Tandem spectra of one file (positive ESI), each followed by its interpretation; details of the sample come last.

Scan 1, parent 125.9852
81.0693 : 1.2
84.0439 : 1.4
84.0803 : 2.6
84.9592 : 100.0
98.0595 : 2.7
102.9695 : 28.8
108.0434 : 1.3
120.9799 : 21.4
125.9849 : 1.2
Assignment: Probably not a sample metabolite as such: calcium adduct ion, CaC3H4NO2+. Observed at 2.8 min.

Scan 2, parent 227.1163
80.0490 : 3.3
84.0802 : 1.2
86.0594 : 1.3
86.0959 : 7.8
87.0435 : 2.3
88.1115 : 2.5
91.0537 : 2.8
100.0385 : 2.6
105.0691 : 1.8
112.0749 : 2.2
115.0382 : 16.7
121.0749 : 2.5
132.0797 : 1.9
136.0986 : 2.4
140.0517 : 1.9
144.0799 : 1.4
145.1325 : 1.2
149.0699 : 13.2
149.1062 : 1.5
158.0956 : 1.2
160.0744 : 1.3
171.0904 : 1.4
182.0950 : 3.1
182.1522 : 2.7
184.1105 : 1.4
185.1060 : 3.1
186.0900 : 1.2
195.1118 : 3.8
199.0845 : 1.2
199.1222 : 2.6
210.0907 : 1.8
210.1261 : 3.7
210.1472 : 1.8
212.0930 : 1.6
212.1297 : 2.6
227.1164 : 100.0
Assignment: Tentative composition C14H15N2O+. A better scan would help confirm this. Observed at 2.8 min.

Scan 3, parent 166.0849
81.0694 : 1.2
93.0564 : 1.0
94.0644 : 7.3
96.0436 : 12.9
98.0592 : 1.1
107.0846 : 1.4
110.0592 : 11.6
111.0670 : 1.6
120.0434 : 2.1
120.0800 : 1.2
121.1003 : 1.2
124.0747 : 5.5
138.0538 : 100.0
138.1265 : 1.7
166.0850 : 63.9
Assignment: Tentatively benzocaine, CCOC(=O)c1ccc(N)cc1 (C9H11NO2, [M+H]+). Observed at 2.9 min.
Fragment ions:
94.0644 = C6H8N+ (C3H4O2 lost)
96.0436 = C5H6NO+ (C4H6O lost)
110.0592 = C6H8NO+ (C3H4O lost)
124.0747 = C7H10NO+ (C2H2O lost)
138.0538 = C7H8NO2+ (C2H4 lost)
166.0850 = C9H12NO2+ (precursor)
Chance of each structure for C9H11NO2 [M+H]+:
benzocaine, CCOC(=O)c1ccc(N)cc1: 0.67
Ethyl 3-aminobenzoate, CCOC(=O)c1cccc(N)c1: 0.10
other: 0.23

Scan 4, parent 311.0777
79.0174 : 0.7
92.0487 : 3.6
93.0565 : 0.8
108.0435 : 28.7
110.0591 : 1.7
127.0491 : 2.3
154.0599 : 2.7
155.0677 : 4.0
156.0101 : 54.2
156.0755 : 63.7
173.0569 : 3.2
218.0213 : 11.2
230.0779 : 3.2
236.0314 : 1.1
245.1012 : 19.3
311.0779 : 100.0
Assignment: [M+H]+ of C12H14N4O4S, probably Sulfadimethoxine, COc1cc(NS(=O)(=O)c2ccc(N)cc2)nc(OC)n1. Likely class: Benzene and substituted derivatives. Observed at 2.9 min.
Fragment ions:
92.0487 = C6H6N+
108.0435 = C6H6NO+
154.0599 = C6H8N3O2+
156.0101 = C6H6NO2S+
156.0755 = C6H10N3O2+
218.0213 = C6H8N3O4S+ (C6H7N lost)
245.1012 = C12H13N4O2+ (H2O2S lost)
311.0779 = C12H15N4O4S+ (precursor)
Chance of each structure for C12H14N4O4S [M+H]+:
Sulfadimethoxine, COc1cc(NS(=O)(=O)c2ccc(N)cc2)nc(OC)n1: 0.79
sulphamoprine, COc1cc(OC)nc(NS(=O)(=O)c2ccc(N)cc2)n1: 0.09
Sulfadoxine, COc1ncnc(NS(=O)(=O)c2ccc(N)cc2)c1OC: 0.05
other: 0.07

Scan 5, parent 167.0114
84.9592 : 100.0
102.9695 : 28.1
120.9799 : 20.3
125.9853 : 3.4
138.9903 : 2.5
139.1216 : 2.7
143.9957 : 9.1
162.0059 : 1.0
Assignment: Likely inorganic or metal-containing ion. Observed at 3.1 min.

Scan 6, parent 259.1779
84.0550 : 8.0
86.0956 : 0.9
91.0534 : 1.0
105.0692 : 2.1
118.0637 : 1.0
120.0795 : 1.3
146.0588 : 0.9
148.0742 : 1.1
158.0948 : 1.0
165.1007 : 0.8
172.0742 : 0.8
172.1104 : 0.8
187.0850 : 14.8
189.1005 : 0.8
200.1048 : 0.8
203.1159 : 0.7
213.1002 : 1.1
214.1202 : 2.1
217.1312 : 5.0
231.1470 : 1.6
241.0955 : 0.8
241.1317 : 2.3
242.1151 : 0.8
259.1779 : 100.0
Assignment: Tentative composition C16H23N2O+. Observed at 3.2 min.
Fragment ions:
86.0956 = C5H12N+
91.0534 = C7H7+
105.0692 = C8H9+
118.0637 = C8H8N+
120.0795 = C8H10N+
146.0588 = C9H8NO+
148.0742 = C9H10NO+
158.0948 = C11H12N+
165.1007 = C9H13N2O+ (C7H10 lost)
172.0742 = C11H10NO+ (C5H13N lost)
172.1104 = C12H14N+ (C4H9NO lost)
187.0850 = C11H11N2O+ (C5H12 lost)
189.1005 = C11H13N2O+ (C5H10 lost)
200.1048 = C13H14NO+ (C3H9N lost)
203.1159 = C12H15N2O+ (C4H8 lost)
214.1202 = C14H16NO+ (C2H7N lost)
217.1312 = C13H17N2O+ (C3H6 lost)
231.1470 = C14H19N2O+ (C2H4 lost)
259.1779 = C16H23N2O+ (precursor)

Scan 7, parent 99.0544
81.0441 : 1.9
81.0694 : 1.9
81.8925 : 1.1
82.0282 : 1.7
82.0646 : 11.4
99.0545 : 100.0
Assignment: C4H7N2O+; most likely C4H6N2O as [M+H]+. No structure assigned. Observed at 3.3 min.

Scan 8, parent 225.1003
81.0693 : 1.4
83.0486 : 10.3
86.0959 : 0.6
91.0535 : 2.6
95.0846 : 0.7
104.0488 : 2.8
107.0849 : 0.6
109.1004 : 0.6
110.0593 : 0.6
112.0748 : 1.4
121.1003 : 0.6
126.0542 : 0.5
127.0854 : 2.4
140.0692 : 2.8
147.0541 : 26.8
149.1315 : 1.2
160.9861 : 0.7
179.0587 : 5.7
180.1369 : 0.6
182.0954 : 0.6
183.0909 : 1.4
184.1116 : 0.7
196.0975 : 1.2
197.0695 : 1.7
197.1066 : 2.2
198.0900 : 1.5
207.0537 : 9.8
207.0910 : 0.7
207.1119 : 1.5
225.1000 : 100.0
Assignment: Tentative composition C14H13N2O+. Observed at 3.3 min.
Fragment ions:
81.0693 = C6H9+
83.0486 = C5H7O+
91.0535 = C7H7+
104.0488 = C7H6N+
147.0541 = C8H7N2O+ (C6H6 lost)
179.0587 = C12H7N2+ (C2H6O lost)
183.0909 = C12H11N2+ (C2H2O lost)
197.0695 = C12H9N2O+ (C2H4 lost)
197.1066 = C13H13N2+ (CO lost)
198.0900 = C13H12NO+ (HCN lost)
225.1000 = C14H13N2O+ (precursor)

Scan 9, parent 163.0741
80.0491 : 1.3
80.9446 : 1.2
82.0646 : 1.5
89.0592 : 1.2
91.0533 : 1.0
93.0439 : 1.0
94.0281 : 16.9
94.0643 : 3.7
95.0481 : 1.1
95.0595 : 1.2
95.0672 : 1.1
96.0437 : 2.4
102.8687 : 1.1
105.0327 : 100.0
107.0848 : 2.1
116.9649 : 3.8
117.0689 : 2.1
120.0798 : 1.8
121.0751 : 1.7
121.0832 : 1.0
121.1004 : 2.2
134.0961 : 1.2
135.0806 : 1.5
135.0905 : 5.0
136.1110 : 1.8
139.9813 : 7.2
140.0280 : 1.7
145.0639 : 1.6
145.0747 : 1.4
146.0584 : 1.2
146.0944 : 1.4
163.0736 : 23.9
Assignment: C10H11O2+; most likely C10H10O2 as [M+H]+. No structure assigned. A better scan would help confirm this. Observed at 3.3 min.
Fragment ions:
105.0327 = C7H5O+ (C3H6O lost)
163.0736 = C10H11O2+ (precursor)
Chance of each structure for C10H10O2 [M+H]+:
Allyl benzoate, C=CCOC(=O)c1ccccc1: 0.31
3-methyl-2,4-benzodioxepine, CC1OC=c2ccccc2=CO1: 0.08
1-(7-methoxycyclohepta-1,3,4,6-tetraen-1-yl)ethanone, COC1=CC=C=CC=C1C(C)=O: 0.07
other: 0.54

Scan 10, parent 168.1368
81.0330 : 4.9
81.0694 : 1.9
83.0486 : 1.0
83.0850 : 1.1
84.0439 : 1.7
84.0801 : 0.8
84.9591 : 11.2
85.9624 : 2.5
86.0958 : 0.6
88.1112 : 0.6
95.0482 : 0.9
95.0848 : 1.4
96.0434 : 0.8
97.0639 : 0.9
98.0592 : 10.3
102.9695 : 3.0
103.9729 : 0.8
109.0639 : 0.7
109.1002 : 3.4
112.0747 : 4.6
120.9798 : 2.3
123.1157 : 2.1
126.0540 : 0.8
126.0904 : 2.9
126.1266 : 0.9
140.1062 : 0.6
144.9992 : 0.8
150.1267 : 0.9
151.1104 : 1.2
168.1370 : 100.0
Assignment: C10H18NO+; most likely C10H17NO as [M+H]+. No structure assigned. A better scan would help confirm this. Observed at 3.3 min.
Fragment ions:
81.0330 = C5H5O+ (C5H13N lost)
81.0694 = C6H9+ (C4H9NO lost)
83.0486 = C5H7O+ (C5H11N lost)
83.0850 = C6H11+ (C4H7NO lost)
84.0439 = C4H6NO+ (C6H12 lost)
84.0801 = C5H10N+ (C5H8O lost)
86.0958 = C5H12N+ (C5H6O lost)
88.1112 = C5H14N+ (C5H4O lost)
95.0482 = C6H7O+ (C4H11N lost)
95.0848 = C7H11+ (C3H7NO lost)
96.0434 = C5H6NO+ (C5H12 lost)
97.0639 = C6H9O+ (C4H9N lost)
98.0592 = C5H8NO+ (C5H10 lost)
109.0639 = C7H9O+ (C3H9N lost)
109.1002 = C8H13+ (C2H5NO lost)
112.0747 = C6H10NO+ (C4H8 lost)
123.1157 = C9H15+ (CH3NO lost)
126.0904 = C7H12NO+ (C3H6 lost)
126.1266 = C8H16N+ (C2H2O lost)
140.1062 = C8H14NO+ (C2H4 lost)
150.1267 = C10H16N+ (H2O lost)
151.1104 = C10H15O+ (NH3 lost)
168.1370 = C10H18NO+ (precursor)

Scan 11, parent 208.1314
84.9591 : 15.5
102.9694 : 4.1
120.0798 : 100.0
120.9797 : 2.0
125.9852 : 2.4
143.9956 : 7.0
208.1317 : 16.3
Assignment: Tentative composition C12H18NO2+. Observed at 3.3 min.
Fragment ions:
120.0798 = C8H10N+ (C4H8O2 lost)
208.1317 = C12H18NO2+ (precursor)

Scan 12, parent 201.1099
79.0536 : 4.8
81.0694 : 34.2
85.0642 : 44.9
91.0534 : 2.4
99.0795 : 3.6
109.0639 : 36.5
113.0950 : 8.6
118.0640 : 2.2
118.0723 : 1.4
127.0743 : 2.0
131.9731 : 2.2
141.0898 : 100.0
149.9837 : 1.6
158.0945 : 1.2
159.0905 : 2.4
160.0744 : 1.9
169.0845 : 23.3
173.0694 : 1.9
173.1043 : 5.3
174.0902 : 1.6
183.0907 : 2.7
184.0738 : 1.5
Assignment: Precursor loses CH4O to 169.0845, C2H4O2 to 141.0898. By mass alone: 141.0898 C8H13O2+, 113.0950 C7H13O+, 109.0639 C7H9O+, 85.0642 C5H9O+, 81.0694 C6H9+. Candidate ion formulas, none certain: C10H17O4+ 0.32. Observed at 3.4 min.

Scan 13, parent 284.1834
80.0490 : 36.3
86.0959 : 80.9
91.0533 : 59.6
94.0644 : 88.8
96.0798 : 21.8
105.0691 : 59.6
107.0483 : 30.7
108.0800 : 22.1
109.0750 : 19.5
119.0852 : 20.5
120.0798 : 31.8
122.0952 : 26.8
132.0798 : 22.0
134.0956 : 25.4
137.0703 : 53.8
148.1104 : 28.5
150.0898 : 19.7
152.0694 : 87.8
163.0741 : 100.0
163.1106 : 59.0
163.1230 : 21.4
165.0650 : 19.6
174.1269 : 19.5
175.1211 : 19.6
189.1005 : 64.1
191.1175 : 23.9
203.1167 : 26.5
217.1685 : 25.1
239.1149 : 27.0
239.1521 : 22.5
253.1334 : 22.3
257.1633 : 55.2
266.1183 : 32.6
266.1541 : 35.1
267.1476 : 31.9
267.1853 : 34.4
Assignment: Tentative composition C15H26NO4+. Observed at 3.5 min.
Fragment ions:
80.0490 = C5H6N+
86.0959 = C5H12N+
91.0533 = C7H7+
94.0644 = C6H8N+
96.0798 = C6H10N+
105.0691 = C8H9+
107.0483 = C7H7O+
108.0800 = C7H10N+
119.0852 = C9H11+
120.0798 = C8H10N+
122.0952 = C8H12N+
132.0798 = C9H10N+
134.0956 = C9H12N+
148.1104 = C10H14N+
150.0898 = C9H12NO+
152.0694 = C8H10NO2+
163.1106 = C11H15O+
174.1269 = C12H16N+

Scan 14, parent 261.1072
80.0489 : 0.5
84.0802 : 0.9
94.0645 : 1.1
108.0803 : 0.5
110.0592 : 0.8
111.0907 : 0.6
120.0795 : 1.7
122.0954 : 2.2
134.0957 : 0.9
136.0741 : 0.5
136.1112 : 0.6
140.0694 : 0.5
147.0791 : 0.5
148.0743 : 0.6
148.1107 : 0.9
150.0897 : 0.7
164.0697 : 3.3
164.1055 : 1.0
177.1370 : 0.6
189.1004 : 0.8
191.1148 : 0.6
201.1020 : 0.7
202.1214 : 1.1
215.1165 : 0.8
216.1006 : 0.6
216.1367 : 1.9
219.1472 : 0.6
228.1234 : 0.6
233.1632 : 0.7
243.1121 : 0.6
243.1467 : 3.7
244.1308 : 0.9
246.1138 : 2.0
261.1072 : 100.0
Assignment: By mass alone: 140.0694 C7H10NO2+, 111.0907 C6H11N2+, 110.0592 C6H8NO+, 94.0645 C6H8N+, 84.0802 C5H10N+, 80.0489 C5H6N+. Observed at 3.5 min.

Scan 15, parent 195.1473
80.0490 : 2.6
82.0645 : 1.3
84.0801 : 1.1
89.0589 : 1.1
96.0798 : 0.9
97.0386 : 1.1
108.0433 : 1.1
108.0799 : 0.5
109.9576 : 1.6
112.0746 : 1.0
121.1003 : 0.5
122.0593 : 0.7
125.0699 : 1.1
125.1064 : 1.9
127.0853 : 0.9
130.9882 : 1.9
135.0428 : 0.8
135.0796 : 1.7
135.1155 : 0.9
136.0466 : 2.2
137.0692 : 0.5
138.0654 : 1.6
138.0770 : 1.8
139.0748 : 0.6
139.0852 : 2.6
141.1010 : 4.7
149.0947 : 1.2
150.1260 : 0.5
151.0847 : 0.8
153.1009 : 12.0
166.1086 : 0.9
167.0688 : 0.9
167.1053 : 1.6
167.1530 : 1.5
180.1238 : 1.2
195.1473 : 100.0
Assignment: Composition C11H19N2O+; not identified further. A better scan would help confirm this. Observed at 3.5 min.
Fragment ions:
80.0490 = C5H6N+
82.0645 = C5H8N+
84.0801 = C5H10N+
96.0798 = C6H10N+ (C5H9NO lost)
97.0386 = C4H5N2O+ (C7H14 lost)
108.0433 = C6H6NO+ (C5H13N lost)
108.0799 = C7H10N+ (C4H9NO lost)
112.0746 = C6H10NO+ (C5H9N lost)
121.1003 = C9H13+ (C2H6N2O lost)
122.0593 = C7H8NO+ (C4H11N lost)
125.0699 = C6H9N2O+ (C5H10 lost)
125.1064 = C7H13N2+ (C4H6O lost)
127.0853 = C6H11N2O+ (C5H8 lost)
135.0796 = C9H11O+ (C2H8N2 lost)
135.1155 = C10H15+ (CH4N2O lost)
137.0692 = C7H9N2O+ (C4H10 lost)
138.0770 = C7H10N2O+•
139.0852 = C7H11N2O+ (C4H8 lost)
141.1010 = C7H13N2O+ (C4H6 lost)
149.0947 = C10H13O+ (CH6N2 lost)
150.1260 = C10H16N+ (CH3NO lost)
151.0847 = C8H11N2O+ (C3H8 lost)
153.1009 = C8H13N2O+ (C3H6 lost)
167.1530 = C10H19N2+ (CO lost)
180.1238 = C10H16N2O+•
195.1473 = C11H19N2O+ (precursor)

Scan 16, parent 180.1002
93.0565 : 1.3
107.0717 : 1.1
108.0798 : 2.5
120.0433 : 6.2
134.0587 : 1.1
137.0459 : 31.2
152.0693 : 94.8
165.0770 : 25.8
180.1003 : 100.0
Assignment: Tentatively ethyl 4-(methylamino)benzoate, CCOC(=O)c1ccc(NC)cc1 (C10H13NO2, [M+H]+). Observed at 3.6 min.
Fragment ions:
120.0433 = C7H6NO+ (C3H8O lost)
137.0459 = C7H7NO2+•
152.0693 = C8H10NO2+ (C2H4 lost)
165.0770 = C9H11NO2+•
180.1003 = C10H14NO2+ (precursor)
Chance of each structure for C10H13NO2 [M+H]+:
ethyl 4-(methylamino)benzoate, CCOC(=O)c1ccc(NC)cc1: 0.54
other: 0.46

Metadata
Sample origin: Homo sapiens
Acquired on: Q Exactive
Preparation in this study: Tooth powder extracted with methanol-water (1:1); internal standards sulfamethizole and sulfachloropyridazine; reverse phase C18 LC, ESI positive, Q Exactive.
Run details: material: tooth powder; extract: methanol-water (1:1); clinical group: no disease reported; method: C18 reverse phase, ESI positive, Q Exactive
Data set: phase2 1000 teeth
Keywords: Teeth, Stains
Repository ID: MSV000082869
